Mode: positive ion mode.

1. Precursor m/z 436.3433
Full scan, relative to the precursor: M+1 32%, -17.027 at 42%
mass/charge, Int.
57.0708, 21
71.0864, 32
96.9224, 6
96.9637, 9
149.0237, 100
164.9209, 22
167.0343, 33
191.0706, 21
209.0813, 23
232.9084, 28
[M+NH4]+ of C26H42O4; a weak lead is Diisononyl phthalate, CC(C)CCCCCCOC(=O)c1ccccc1C(=O)OCCCCCCC(C)C or something close to it. Likely class: Benzene and substituted derivatives. (p = 0.68). Observed at 420 s. Collision energy 27.5.
Candidates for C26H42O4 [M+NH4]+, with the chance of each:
- Diisononyl phthalate, CC(C)CCCCCCOC(=O)c1ccccc1C(=O)OCCCCCCC(C)C (27%)
- 3-O-pentadecyl 1-O-propyl benzene-1,3-dicarboxylate, CCCCCCCCCCCCCCCOC(=O)c1cccc(C(=O)OCCC)c1 (3%)
- Dinonyl phthalate, CCCCCCCCCOC(=O)c1ccccc1C(=O)OCCCCCCCCC (3%)
- Octyl decyl phthalate, CCCCCCCCCCOC(=O)c1ccccc1C(=O)OCCCCCCCC (3%)
- none of these (64%)
Peaks:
- 57.0708 = C4H9+
- 71.0864 = C5H11+
- 149.0237 = C8H5O3+
- 167.0343 = C8H7O4+
- 191.0706 = C11H11O3+
- 209.0813 = C11H13O4+

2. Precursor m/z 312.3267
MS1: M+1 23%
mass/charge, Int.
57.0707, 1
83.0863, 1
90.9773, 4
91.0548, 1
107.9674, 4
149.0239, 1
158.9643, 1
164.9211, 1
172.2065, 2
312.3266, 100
By mass alone: 172.2065 C11H26N+, 91.0548 C7H7+, 83.0863 C6H11+. Observed at 418 s. Collision energy 27.5.

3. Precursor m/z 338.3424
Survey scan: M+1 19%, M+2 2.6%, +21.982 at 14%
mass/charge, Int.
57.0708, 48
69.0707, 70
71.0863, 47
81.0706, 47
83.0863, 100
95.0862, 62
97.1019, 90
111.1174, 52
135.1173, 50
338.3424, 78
Ion C22H44NO+, likely [M+H]+ of C22H43NO; structure open. Likely class: Fatty Acyls. (p = 0.94). Observed at 423 s. Collision energy 27.5.
Peaks:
- 57.0708 = C4H9+
- 69.0707 = C5H9+
- 71.0863 = C5H11+
- 81.0706 = C6H9+
- 83.0863 = C6H11+
- 95.0862 = C7H11+
- 97.1019 = C7H13+
- 111.1174 = C8H15+
- 135.1173 = C10H15+
- 338.3424 = C22H44NO+ (precursor)

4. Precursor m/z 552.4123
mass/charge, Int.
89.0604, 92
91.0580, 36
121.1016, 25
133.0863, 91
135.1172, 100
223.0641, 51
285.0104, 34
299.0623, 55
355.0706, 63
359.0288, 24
Ion formula probably C28H58NO9+. This spectrum alone may not be enough to confirm it. (p = 0.79) The spectrum may be mixed. Observed at 413 s. Collision energy 27.5.
Candidates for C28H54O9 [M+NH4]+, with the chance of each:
- CCCCCCCCCCCCCOCCOCCOCCOCCOCCOC(=O)CCC(=O)OC (in silico) (10%)
- none of these (90%)
Peaks:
- 89.0604 = C4H9O2+
- 121.1016 = C9H13+
- 133.0863 = C6H13O3+
- 135.1172 = C10H15+

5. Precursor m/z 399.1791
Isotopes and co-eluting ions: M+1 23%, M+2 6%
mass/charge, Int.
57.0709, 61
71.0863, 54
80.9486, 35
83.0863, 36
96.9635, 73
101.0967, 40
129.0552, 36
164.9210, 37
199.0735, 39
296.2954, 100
Ion formula C18H32KO7+; adduct and structure open. Likely class: Carboxylic acids and derivatives. This ion alone may not settle the call. (p = 0.97). Observed at 422 s. Collision energy 27.5.
Peaks:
- 57.0709 = C4H9+
- 71.0863 = C5H11+
- 83.0863 = C6H11+
- 101.0967 = C6H13O+
- 129.0552 = C6H9O3+
- 199.0735 = C8H16KO3+

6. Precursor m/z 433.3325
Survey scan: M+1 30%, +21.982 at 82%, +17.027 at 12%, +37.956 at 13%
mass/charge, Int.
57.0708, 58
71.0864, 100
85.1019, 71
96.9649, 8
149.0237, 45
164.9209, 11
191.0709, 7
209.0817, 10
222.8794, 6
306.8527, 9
Ion C27H45O4+, likely [M+H]+ of C27H44O4; structure open. (p = 0.89). Observed at 424 s. Collision energy 27.5.
Candidates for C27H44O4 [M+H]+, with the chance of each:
- CC(C)CCCCCCCOC(=O)c1ccccc1C(=O)OCCCCCCC(C)C (14%)
- 2-O-decyl 1-O-nonyl benzene-1,2-dicarboxylate, CCCCCCCCCCOC(=O)c1ccccc1C(=O)OCCCCCCCCC (9%)
- none of these (77%)
Peaks:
- 57.0708 = C4H9+
- 71.0864 = C5H11+
- 85.1019 = C6H13+
- 149.0237 = C8H5O3+
- 191.0709 = C11H11O3+
- 209.0817 = C11H13O4+

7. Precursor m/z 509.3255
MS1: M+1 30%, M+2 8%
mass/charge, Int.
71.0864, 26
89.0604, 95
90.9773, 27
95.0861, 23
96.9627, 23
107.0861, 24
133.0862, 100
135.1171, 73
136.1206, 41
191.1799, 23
Ion formula probably C27H50KO6+. Observed at 424 s. Collision energy 27.5.
Peaks:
- 71.0864 = C5H11+
- 95.0861 = C7H11+
- 107.0861 = C8H11+
- 135.1171 = C10H15+
- 191.1799 = C14H23+

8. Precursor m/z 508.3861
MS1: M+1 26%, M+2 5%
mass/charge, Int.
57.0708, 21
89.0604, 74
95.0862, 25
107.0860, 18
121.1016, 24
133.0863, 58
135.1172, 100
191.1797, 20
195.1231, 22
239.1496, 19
Ion C26H54NO8+, likely [M+NH4]+ of C26H50O8; structure open. (p = 0.77). Observed at 424 s. Collision energy 27.5.
Peaks:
- 57.0708 = C4H9+
- 89.0604 = C4H9O2+
- 95.0862 = C7H11+
- 107.0860 = C8H11+
- 121.1016 = C9H13+
- 133.0863 = C6H13O3+
- 135.1172 = C10H15+
- 191.1797 = C14H23+
- 195.1231 = C8H19O5+
- 239.1496 = C10H23O6+

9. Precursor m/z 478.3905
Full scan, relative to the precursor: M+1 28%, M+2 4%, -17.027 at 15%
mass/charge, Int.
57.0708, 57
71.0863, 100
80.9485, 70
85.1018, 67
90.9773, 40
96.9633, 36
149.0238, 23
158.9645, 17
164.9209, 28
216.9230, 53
Ion formula probably C29H52NO4+. This scan alone may not settle the call. Some main peaks are unassigned, so the spectrum may be mixed. Observed at 416 s. Collision energy 27.5.

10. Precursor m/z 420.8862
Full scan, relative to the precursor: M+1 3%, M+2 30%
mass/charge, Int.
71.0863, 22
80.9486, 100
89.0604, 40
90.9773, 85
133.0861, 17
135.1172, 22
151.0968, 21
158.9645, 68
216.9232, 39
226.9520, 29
Likely inorganic or metal-containing ion. (p = 0.80). Observed at 422 s. Collision energy 27.5.

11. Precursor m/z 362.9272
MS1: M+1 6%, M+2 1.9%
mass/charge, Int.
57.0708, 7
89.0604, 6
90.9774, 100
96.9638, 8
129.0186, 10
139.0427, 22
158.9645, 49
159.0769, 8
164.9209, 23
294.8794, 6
Likely salt cluster ion: C5H5O10Na6+. (p = 0.94). Observed at 421 s. Collision energy 27.5.

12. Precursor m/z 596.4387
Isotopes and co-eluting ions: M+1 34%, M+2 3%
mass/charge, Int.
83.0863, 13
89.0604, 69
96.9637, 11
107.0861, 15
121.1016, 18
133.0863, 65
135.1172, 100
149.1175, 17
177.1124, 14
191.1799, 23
Ion formula probably C30H62NO10+. (p = 0.52). Observed at 413 s. Collision energy 27.5.
Peaks:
- 83.0863 = C6H11+
- 89.0604 = C4H9O2+
- 107.0861 = C8H11+
- 121.1016 = C9H13+
- 133.0863 = C6H13O3+
- 135.1172 = C10H15+
- 149.1175 = C7H17O3+
- 177.1124 = C8H17O4+
- 191.1799 = C14H23+

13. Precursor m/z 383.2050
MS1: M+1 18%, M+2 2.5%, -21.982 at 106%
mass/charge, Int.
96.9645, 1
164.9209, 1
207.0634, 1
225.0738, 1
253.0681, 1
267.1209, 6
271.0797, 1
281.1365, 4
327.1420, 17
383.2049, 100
Likely Tributyl citrate, CCCCOC(=O)CC(O)(CC(=O)OCCCC)C(=O)OCCCC (C18H32O7, [M+Na]+). Likely class: Carboxylic acids and derivatives. (p = 0.89). Observed at 425 s. Collision energy 27.5.
Candidates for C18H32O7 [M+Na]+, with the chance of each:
- Tributyl citrate, CCCCOC(=O)CC(O)(CC(=O)OCCCC)C(=O)OCCCC (89%)
- tris(2-methylpropyl) 2-hydroxypropane-1,2,3-tricarboxylate, CC(C)COC(=O)CC(O)(CC(=O)OCC(C)C)C(=O)OCC(C)C (6%)
- none of these (5%)
Peaks:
- 207.0634 = C9H12NaO4+
- 225.0738 = C9H14NaO5+
- 267.1209 = C12H20NaO5+
- 271.0797 = C10H16NaO7+
- 281.1365 = C13H22NaO5+
- 327.1420 = C14H24NaO7+ loss of C4H8
- 383.2049 = C18H32NaO7+ (precursor)

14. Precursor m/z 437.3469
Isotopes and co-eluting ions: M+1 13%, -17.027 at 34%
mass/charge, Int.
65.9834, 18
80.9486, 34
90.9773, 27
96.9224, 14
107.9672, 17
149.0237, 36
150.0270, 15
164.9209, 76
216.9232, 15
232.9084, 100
Ion formula C26H46NO4+; adduct and structure open. The selected precursor is its M+1 isotope peak. Observed at 421 s. Collision energy 27.5.

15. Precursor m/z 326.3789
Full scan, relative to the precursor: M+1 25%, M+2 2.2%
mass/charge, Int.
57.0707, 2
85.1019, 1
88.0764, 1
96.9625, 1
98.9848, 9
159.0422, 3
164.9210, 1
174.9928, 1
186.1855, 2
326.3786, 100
Ion formula probably C22H48N+. This spectrum alone may not be enough to confirm it. Observed at 418 s. Collision energy 27.5.

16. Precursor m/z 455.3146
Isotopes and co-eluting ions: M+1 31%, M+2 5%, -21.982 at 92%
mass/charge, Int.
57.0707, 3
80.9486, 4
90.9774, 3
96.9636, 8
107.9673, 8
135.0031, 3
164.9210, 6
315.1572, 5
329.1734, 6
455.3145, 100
Ion formula probably C27H44NaO4+. This scan alone may not settle the call. Observed at 420 s. Collision energy 27.5.

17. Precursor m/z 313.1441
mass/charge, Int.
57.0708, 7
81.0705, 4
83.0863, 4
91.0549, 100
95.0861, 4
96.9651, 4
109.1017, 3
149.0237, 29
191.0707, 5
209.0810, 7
Likely Benzyl butyl phthalate, CCCCOC(=O)c1ccccc1C(=O)OCc1ccccc1 or a close isomer (C19H20O4, [M+H]+). Likely class: Benzene and substituted derivatives. (p = 0.90) The spectrum may be mixed. Observed at 419 s. Collision energy 27.5.
Candidates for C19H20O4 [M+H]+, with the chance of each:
- Benzyl butyl phthalate, CCCCOC(=O)c1ccccc1C(=O)OCc1ccccc1 (90%)
- none of these (10%)
Peaks:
- 57.0708 = C4H9+
- 91.0549 = C7H7+
- 95.0861 = C7H11+
- 149.0237 = C8H5O3+
- 191.0707 = C11H11O3+
- 209.0810 = C11H13O4+

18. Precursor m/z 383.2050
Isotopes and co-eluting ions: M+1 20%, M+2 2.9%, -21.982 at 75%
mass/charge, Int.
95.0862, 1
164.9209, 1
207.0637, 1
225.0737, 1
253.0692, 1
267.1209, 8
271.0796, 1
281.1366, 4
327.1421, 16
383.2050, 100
Likely Tributyl citrate, CCCCOC(=O)CC(O)(CC(=O)OCCCC)C(=O)OCCCC (C18H32O7, [M+Na]+). Likely class: Carboxylic acids and derivatives. (p = 0.89). Observed at 415 s. Collision energy 27.5.
Candidates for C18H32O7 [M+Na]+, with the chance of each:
- Tributyl citrate, CCCCOC(=O)CC(O)(CC(=O)OCCCC)C(=O)OCCCC (89%)
- tris(2-methylpropyl) 2-hydroxypropane-1,2,3-tricarboxylate, CC(C)COC(=O)CC(O)(CC(=O)OCC(C)C)C(=O)OCC(C)C (6%)
- none of these (5%)
Peaks:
- 95.0862 = C7H11+
- 207.0637 = C9H12NaO4+
- 225.0737 = C9H14NaO5+
- 253.0692 = C10H14NaO6+
- 267.1209 = C12H20NaO5+
- 271.0796 = C10H16NaO7+
- 281.1366 = C13H22NaO5+
- 327.1421 = C14H24NaO7+ loss of C4H8
- 383.2050 = C18H32NaO7+ (precursor)

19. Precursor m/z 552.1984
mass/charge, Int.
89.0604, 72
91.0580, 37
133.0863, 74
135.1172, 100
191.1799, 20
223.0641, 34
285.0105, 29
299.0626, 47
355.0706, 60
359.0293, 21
By mass alone: 135.1172 C10H15+, 133.0863 C6H13O3+, 89.0604 C4H9O2+. The spectrum may be mixed. Observed at 414 s. Collision energy 27.5.

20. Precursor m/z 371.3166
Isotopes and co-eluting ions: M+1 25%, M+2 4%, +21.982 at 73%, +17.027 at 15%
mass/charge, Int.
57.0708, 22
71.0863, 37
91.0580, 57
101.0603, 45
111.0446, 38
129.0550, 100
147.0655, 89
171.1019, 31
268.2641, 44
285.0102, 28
[M+H]+ of C22H42O4; best candidate, uncertain: Di(2-ethylhexyl) adipate, CCCCC(CC)COC(=O)CCCCC(=O)OCC(CC)CCCC. Likely class: Fatty Acyls. (p = 0.67). Observed at 416 s. Collision energy 27.5.
Candidates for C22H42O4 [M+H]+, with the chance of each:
- Di(2-ethylhexyl) adipate, CCCCC(CC)COC(=O)CCCCC(=O)OCC(CC)CCCC (67%)
- Dioctyl adipate, CCCCCCCCOC(=O)CCCCC(=O)OCCCCCCCC (8%)
- none of these (25%)
Peaks:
- 57.0708 = C4H9+
- 71.0863 = C5H11+
- 101.0603 = C5H9O2+
- 111.0446 = C6H7O2+
- 129.0550 = C6H9O3+
- 147.0655 = C6H11O4+
- 171.1019 = C9H15O3+

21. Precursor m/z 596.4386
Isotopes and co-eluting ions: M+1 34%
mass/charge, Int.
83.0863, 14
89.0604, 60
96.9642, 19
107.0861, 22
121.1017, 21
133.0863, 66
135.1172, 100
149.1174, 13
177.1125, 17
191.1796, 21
Ion formula probably C30H62NO10+. (p = 0.52). Observed at 424 s. Collision energy 27.5.
Peaks:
- 83.0863 = C6H11+
- 89.0604 = C4H9O2+
- 107.0861 = C8H11+
- 121.1017 = C9H13+
- 133.0863 = C6H13O3+
- 135.1172 = C10H15+
- 149.1174 = C7H17O3+
- 177.1125 = C8H17O4+
- 191.1796 = C14H23+

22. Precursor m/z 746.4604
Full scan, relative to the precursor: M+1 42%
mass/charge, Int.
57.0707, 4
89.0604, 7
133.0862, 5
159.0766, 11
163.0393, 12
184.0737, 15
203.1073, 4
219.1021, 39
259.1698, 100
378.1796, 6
Ranked ion formulas (unconfirmed): C40H64N3O10+ 0.23. By mass alone: 159.0766 C6H11N2O3+, 133.0862 C6H13O3+, 89.0604 C4H9O2+. Observed at 419 s. Collision energy 27.5.

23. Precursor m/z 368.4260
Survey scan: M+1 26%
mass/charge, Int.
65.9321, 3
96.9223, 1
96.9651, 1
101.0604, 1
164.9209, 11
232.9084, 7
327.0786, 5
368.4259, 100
Ion formula probably C25H54N+. Observed at 426 s. Collision energy 27.5.

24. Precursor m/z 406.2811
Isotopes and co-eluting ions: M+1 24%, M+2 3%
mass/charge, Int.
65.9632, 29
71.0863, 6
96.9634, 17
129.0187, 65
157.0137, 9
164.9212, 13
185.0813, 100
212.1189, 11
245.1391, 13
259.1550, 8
[M+NH4]+ of C20H36O7; a weak lead is CCCCCCOC(=O)C(O)(CC(=O)OCCCC)CC(=O)OCCCC or something close to it. Likely class: Carboxylic acids and derivatives. (p = 0.52). Observed at 426 s. Collision energy 27.5.
Candidates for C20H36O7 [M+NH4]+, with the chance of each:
- CCCCCCOC(=O)C(O)(CC(=O)OCCCC)CC(=O)OCCCC (41%)
- CCCCCCOC(=O)CC(O)(CC(=O)OCCCC)C(=O)OCCCC (in silico) (7%)
- none of these (52%)
Peaks:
- 71.0863 = C5H11+
- 129.0187 = C5H5O4+
- 157.0137 = C6H5O5+
- 185.0813 = C9H13O4+
- 245.1391 = C12H21O5+
- 259.1550 = C13H23O5+

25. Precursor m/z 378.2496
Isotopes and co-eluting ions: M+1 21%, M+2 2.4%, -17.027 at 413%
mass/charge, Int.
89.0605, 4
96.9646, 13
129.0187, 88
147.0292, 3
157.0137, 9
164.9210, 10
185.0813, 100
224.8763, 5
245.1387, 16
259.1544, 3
Likely Tributyl citrate, CCCCOC(=O)CC(O)(CC(=O)OCCCC)C(=O)OCCCC (C18H32O7, [M+NH4]+). Likely class: Carboxylic acids and derivatives. (p = 0.73). Observed at 415 s. Collision energy 27.5.
Candidates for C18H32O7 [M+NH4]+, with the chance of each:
- Tributyl citrate, CCCCOC(=O)CC(O)(CC(=O)OCCCC)C(=O)OCCCC (73%)
- tris(2-methylpropyl) 2-hydroxypropane-1,2,3-tricarboxylate, CC(C)COC(=O)CC(O)(CC(=O)OCC(C)C)C(=O)OCC(C)C (5%)
- dibutyl 2-(1-butylperoxyethenyl)-2-hydroxybutanedioate, C=C(OOCCCC)C(O)(CC(=O)OCCCC)C(=O)OCCCC (3%)
- none of these (19%)
Peaks:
- 129.0187 = C5H5O4+
- 157.0137 = C6H5O5+
- 185.0813 = C9H13O4+
- 245.1387 = C12H21O5+

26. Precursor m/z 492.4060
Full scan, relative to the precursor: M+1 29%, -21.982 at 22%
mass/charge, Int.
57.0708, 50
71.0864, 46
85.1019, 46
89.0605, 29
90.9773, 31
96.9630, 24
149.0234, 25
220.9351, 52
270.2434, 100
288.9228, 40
Ion formula probably C30H54NO4+. (p = 0.74). Observed at 422 s. Collision energy 27.5.
Peaks:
- 57.0708 = C4H9+
- 71.0864 = C5H11+
- 85.1019 = C6H13+
- 149.0234 = C8H5O3+
- 270.2434 = C16H32NO2+

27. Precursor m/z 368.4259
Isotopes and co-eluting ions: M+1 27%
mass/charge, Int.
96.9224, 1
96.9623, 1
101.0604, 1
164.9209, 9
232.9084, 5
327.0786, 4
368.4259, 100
Ion formula probably C25H54N+. Observed at 415 s. Collision energy 27.5.

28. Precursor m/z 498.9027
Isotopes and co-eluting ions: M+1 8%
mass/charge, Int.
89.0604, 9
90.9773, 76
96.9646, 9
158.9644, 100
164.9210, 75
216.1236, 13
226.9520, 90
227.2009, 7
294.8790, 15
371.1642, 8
Likely inorganic or metal-containing ion. (p = 0.80). Observed at 425 s. Collision energy 27.5.

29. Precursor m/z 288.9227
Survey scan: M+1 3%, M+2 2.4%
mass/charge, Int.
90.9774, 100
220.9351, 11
Likely inorganic or metal-containing ion. (p = 0.80). Observed at 422 s. Collision energy 27.5.

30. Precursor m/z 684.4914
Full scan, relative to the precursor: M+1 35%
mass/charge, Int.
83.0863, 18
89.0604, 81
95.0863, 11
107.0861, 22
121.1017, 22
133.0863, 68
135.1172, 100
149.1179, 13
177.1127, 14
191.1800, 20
Ion formula probably C34H70NO12+. (p = 0.70). Observed at 422 s. Collision energy 27.5.
Candidates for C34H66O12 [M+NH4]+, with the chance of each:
- CC(C)CC(C)(C#CC(C)(CC(C)C)OCCOCCOCCOCCOCCO)OCCOCCOCCOCCOCCO (35%)
- none of these (65%)
Peaks:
- 83.0863 = C6H11+
- 89.0604 = C4H9O2+
- 95.0863 = C7H11+
- 107.0861 = C8H11+
- 121.1017 = C9H13+
- 133.0863 = C6H13O3+
- 135.1172 = C10H15+
- 149.1179 = C7H17O3+
- 177.1127 = C8H17O4+
- 191.1800 = C14H23+

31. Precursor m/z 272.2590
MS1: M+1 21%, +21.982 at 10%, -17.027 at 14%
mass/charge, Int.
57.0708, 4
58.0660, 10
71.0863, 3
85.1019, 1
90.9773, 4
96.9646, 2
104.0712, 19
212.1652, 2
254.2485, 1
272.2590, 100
Likely 2-(Dodecyldimethylammonio)acetate, CCCCCCCCCCCC[N+](C)(C)CC(=O)[O-] or a close isomer (C16H33NO2, [M+H]+). (p = 0.73). Observed at 418 s. Collision energy 27.5.
Candidates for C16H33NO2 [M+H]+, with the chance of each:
- 2-(Dodecyldimethylammonio)acetate, CCCCCCCCCCCC[N+](C)(C)CC(=O)[O-] (73%)
- none of these (27%)
Peaks:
- 57.0708 = C4H9+
- 58.0660 = C3H8N+
- 71.0863 = C5H11+
- 85.1019 = C6H13+
- 104.0712 = C4H10NO2+
- 254.2485 = C16H32NO+ loss of H2O
- 272.2590 = C16H34NO2+ (precursor)

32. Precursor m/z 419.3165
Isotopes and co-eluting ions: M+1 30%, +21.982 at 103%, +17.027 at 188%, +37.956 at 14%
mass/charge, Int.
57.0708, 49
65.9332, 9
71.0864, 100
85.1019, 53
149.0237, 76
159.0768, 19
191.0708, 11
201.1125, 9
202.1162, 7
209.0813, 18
By mass alone: 159.0768 C6H11N2O3+, 85.1019 C6H13+. Observed at 415 s. Collision energy 27.5.

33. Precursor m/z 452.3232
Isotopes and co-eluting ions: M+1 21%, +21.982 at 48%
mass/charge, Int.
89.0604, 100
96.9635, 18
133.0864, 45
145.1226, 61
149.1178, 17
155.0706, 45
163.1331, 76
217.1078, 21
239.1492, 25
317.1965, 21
Likely Bis[2-(2-butoxyethoxy)ethyl] hexandioate, CCCCOCCOCCOC(=O)CCCCC(=O)OCCOCCOCCCC (C22H42O8, [M+NH4]+). (p = 0.71). Observed at 419 s. Collision energy 27.5.
Candidates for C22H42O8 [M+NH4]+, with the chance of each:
- Bis[2-(2-butoxyethoxy)ethyl] hexandioate, CCCCOCCOCCOC(=O)CCCCC(=O)OCCOCCOCCCC (71%)
- none of these (29%)
Peaks:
- 89.0604 = C4H9O2+
- 133.0864 = C6H13O3+
- 145.1226 = C8H17O2+
- 149.1178 = C7H17O3+
- 155.0706 = C8H11O3+
- 163.1331 = C8H19O3+
- 217.1078 = C10H17O5+
- 239.1492 = C10H23O6+

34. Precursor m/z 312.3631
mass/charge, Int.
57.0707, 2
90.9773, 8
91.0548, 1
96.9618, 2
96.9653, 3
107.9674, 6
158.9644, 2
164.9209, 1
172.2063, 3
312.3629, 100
By mass alone: 172.2063 C11H26N+, 91.0548 C7H7+. The spectrum may be mixed. Observed at 417 s. Collision energy 27.5.

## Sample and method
Species: Homo sapiens
Acquired on: Thermo Q Exactive Orbitrap
Preparation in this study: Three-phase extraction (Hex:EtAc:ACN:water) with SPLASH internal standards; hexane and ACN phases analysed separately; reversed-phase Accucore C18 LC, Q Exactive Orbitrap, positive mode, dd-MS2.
Material: adipose tissue
Extract: acetonitrile phase (polar lipids)
Clinical group: healthy
This injection: extraction phase: ACN; chromatography: Reversed phase; Thermo Accucore C18 (150 x 2.1mm,2.6um)
Project: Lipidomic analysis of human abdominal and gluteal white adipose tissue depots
